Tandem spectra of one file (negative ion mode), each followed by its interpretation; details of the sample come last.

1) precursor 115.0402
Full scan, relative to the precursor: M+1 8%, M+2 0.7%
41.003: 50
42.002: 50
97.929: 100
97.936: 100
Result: Tentative composition C5H7O3-. Some main peaks are unassigned, so the spectrum may be mixed. tR 78 s.

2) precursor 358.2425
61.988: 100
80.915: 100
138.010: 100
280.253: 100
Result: Ion formula C19H36NO3S-; adduct and structure open. A better scan would help confirm this. Some main peaks are unassigned, so the spectrum may be mixed. The spectrum may be mixed. tR 78 s.

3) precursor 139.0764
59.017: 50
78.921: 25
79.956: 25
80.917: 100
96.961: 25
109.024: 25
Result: Likely formula C8H12O2 ([M-H]-, ion C8H11O2-). Some main peaks are unassigned, so the spectrum may be mixed. The spectrum may be mixed. tR 78 s.

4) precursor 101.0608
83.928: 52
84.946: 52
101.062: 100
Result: Ion formula C5H9O2-; adduct and structure open. A better scan would help confirm this. tR 80 s.

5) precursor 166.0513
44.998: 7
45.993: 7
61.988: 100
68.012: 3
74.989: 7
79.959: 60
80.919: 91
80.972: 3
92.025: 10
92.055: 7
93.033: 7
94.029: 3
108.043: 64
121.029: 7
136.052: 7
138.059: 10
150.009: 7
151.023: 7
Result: Ion formula C8H8NO3-; adduct and structure open. A better scan would help confirm this. Some main peaks are unassigned, so the spectrum may be mixed. The spectrum may be mixed. tR 80 s.

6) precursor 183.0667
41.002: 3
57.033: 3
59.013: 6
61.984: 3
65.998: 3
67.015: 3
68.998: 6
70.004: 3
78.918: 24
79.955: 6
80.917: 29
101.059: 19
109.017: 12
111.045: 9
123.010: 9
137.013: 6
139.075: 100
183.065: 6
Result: Tentative composition C9H11O4-. The call may need more than this one scan. The spectrum may be mixed. tR 81 s.

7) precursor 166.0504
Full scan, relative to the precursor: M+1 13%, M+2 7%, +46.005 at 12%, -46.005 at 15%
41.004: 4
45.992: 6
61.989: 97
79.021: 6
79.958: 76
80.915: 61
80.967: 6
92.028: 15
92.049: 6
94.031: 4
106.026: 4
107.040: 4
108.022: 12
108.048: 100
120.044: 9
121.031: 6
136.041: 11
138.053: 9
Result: Tentative composition C8H8NO3-. Some main peaks are unassigned, so the spectrum may be mixed. tR 82 s.

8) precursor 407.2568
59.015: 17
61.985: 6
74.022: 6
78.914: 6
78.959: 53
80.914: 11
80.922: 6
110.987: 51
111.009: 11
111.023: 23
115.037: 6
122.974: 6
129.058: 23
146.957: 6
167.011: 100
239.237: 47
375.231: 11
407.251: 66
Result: Losses from the precursor: CH4O to 375.231. Fragments with one fitting formula: 111.009 C5H3O3-. tR 83 s.

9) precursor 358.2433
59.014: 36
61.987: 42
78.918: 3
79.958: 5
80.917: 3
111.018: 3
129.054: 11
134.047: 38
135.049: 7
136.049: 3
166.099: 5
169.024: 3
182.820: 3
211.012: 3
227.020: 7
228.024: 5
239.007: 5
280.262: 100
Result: Tentative composition C19H36NO3S-. A better scan would help confirm this. Estimated probability 0.76. tR 84 s.
Peak assignments: 59.014 C2H3O2-; 129.054 C6H9O3-; 280.262 C18H34NO- (CH2O2S lost)

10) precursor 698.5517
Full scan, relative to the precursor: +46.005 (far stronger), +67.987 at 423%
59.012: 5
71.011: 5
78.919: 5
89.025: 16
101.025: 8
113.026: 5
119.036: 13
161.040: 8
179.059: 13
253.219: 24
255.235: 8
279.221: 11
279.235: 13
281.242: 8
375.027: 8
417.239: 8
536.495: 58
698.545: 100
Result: Losses from the precursor: C6H10O5 to 536.495. Fragments with one fitting formula: 101.025 C4H5O3-. tR 85 s.

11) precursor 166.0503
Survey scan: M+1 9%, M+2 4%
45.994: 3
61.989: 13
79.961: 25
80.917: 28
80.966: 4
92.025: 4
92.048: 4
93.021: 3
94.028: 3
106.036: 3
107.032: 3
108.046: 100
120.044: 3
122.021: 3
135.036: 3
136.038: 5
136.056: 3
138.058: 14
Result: Ion formula C8H8NO3-; adduct and structure open. A better scan would help confirm this. Estimated probability 0.93. tR 86 s.
Peak assignments: 108.046 C6H6NO- (C2H2O2 lost)

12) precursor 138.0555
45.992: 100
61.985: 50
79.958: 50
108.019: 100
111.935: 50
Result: Ion formula C7H8NO2-; adduct and structure open. A better scan would help confirm this. Some main peaks are unassigned, so the spectrum may be mixed. The spectrum may be mixed. tR 87 s.

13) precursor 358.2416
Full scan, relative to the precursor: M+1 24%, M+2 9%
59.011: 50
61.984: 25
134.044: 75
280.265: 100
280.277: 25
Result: Likely formula C19H37NO3S ([M-H]-, ion C19H36NO3S-). Estimated probability 0.77. tR 87 s.
Peak assignments: 280.265 C18H34NO- (CH2O2S lost)
Ranked candidates for C19H37NO3S [M-H]-: N-palmitoyl-cysteine, CCCCCCCCCCCCCCCC(=O)NC(CS)C(=O)O: 0.43; other: 0.57

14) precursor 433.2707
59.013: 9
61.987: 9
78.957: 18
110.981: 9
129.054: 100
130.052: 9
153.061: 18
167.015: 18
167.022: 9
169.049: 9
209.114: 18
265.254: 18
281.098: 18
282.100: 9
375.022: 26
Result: Fragments with one fitting formula: 59.013 C2H3O2-. Tentative formulas, best first: C24H37N2O5- 0.15. tR 87 s.

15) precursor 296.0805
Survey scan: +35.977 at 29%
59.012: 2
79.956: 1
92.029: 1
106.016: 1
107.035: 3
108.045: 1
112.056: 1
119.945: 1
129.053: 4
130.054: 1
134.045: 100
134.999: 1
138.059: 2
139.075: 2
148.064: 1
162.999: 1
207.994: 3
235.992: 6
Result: Tentatively 5'-methylthioadenosine, CSCC1OC(n2cnc3c(N)ncnc32)C(O)C1O (C11H15N5O3S, [M-H]-). Estimated probability 0.51. tR 88 s.
Ranked candidates for C11H15N5O3S [M-H]-: 5'-methylthioadenosine, CSCC1OC(n2cnc3c(N)ncnc32)C(O)C1O: 0.51; other: 0.49

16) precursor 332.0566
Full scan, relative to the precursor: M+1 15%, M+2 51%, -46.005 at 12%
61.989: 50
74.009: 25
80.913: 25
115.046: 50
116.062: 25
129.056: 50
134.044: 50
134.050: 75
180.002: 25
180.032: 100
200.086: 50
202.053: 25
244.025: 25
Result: Tentative composition C11H15ClN5O3S-. This ion alone may not settle the call. Estimated probability 0.72. tR 88 s.
Peak assignments: 129.056 C6H9O3-; 200.086 C8H14N3OS-; 244.025 C7H7ClN5O3- (C4H8S lost)

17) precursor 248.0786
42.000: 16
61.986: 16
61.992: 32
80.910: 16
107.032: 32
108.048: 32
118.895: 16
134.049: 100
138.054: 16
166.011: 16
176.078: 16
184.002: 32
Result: Ion formula C10H10N5O3-; adduct and structure open. A better scan would help confirm this. tR 89 s.

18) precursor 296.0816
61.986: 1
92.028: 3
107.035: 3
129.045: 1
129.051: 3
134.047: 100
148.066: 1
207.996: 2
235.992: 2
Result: Tentatively 5'-methylthioadenosine, CSCC1OC(n2cnc3c(N)ncnc32)C(O)C1O (C11H15N5O3S, [M-H]-). Estimated probability 0.52. tR 89 s.
Peak assignments: 134.047 C5H4N5-
Ranked candidates for C11H15N5O3S [M-H]-: 5'-methylthioadenosine, CSCC1OC(n2cnc3c(N)ncnc32)C(O)C1O: 0.52; other: 0.48

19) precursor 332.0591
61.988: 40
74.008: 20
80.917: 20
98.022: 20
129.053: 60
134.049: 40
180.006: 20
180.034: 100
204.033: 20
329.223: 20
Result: Tentative composition C11H15ClN5O3S-. Estimated probability 0.69. tR 89 s.
Peak assignments: 74.008 C2H4NS-; 134.049 C4H9ClN3-

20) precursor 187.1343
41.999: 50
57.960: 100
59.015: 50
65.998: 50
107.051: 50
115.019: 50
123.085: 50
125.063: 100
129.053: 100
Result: Likely formula C10H20O3 ([M-H]-, ion C10H19O3-). Some main peaks are unassigned, so the spectrum may be mixed. The spectrum may be mixed. tR 90 s.

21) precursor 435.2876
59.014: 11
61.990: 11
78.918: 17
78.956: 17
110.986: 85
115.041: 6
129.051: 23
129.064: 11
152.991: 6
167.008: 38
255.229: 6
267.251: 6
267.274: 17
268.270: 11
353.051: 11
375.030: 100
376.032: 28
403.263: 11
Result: Fragments with one fitting formula: 59.014 C2H3O2-. The spectrum may be mixed. tR 90 s.

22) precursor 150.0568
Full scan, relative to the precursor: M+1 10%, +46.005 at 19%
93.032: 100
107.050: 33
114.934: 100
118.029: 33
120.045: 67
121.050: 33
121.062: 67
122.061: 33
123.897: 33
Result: Tentative composition C8H8NO2-. A better scan would help confirm this. Some main peaks are unassigned, so the spectrum may be mixed. tR 91 s.

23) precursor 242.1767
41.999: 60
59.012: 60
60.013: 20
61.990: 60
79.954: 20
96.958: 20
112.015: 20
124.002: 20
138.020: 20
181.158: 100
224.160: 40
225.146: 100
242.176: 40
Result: Ion formula C13H24NO3-; adduct and structure open. A better scan would help confirm this. Some main peaks are unassigned, so the spectrum may be mixed. tR 91 s.

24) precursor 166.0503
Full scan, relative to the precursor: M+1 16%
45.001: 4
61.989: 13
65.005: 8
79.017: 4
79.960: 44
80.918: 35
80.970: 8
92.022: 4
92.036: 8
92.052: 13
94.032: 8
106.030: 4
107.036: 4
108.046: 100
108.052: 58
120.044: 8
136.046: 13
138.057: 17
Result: Ion formula C8H8NO3-; adduct and structure open. Some main peaks are unassigned, so the spectrum may be mixed. tR 91 s.

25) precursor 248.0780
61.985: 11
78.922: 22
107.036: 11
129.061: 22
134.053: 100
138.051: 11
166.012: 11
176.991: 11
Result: Ion formula C10H10N5O3-; adduct and structure open. A better scan would help confirm this. Some main peaks are unassigned, so the spectrum may be mixed. tR 91 s.

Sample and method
Organism: Homo sapiens
Instrument: ABI Sciex 6600 TripleTOF
Run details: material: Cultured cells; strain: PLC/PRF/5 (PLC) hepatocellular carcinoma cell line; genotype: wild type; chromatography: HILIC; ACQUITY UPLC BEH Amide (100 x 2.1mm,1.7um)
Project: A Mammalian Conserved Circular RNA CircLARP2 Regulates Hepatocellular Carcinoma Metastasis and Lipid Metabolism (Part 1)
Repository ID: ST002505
